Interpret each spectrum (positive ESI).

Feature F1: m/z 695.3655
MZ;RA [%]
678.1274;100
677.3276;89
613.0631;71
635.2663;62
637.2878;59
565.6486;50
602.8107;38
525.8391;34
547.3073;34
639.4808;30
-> Ion formula probably C34H56NaO13+. Another ion of the same compound would help confirm this. tR 283 s.

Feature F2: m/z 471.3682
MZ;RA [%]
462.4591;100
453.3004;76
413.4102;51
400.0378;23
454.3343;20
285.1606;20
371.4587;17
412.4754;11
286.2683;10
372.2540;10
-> Composition C25H52NaO6+; not identified further. Another ion of the same compound would help confirm this. tR 441 s.

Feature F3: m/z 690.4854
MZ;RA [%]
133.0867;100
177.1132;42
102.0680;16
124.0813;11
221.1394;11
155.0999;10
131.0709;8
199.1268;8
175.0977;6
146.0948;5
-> Fragments with one fitting formula: 133.0867 C6H13O3+, 131.0709 C6H11O3+. Possible markers: 133.0867 (polyethylene glycol unit). tR 396 s.

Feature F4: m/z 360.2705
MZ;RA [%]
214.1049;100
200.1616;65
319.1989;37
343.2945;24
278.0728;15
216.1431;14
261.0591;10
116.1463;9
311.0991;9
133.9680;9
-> Not annotated. tR 279 s.

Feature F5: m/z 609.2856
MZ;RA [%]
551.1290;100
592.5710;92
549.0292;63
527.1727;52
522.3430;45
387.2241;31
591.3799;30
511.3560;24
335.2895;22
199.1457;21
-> Composition C36H42NaO7+; not identified further. Another ion of the same compound would help confirm this. Some main peaks are unassigned, so the spectrum may be mixed. tR 258 s.

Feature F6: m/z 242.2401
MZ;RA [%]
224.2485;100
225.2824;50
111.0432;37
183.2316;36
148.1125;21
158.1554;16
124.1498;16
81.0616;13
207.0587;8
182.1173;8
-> Unassigned. tR 309 s.

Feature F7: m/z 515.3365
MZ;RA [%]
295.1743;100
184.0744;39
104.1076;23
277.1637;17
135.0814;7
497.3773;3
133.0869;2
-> Fragments with one fitting formula: 135.0814 C9H11O+, 104.1076 C5H14NO+. Possible markers: 104.1076 (choline). tR 437 s.

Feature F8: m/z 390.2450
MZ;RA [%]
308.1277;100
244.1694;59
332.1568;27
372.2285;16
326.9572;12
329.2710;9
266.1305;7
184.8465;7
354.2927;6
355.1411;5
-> Composition C26H32NO2+; not identified further. A better scan would help confirm this. Some main peaks are unassigned, so the spectrum may be mixed. tR 210 s.

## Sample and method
Source: Homo sapiens
Acquired on: LTQ Orbitrap Velos
Study design: Lipidomics of human HEK293T cells to see how SARS-CoV-2 changes host lipids. Cells were either infected with SARS-CoV-2 or mock-infected, or transfected with individual viral proteins or an empty vector control.
Sample metadata: strain: HEK293T; treatment: viral protein NSP7 plasmid; time: 48 h; material: cells
Data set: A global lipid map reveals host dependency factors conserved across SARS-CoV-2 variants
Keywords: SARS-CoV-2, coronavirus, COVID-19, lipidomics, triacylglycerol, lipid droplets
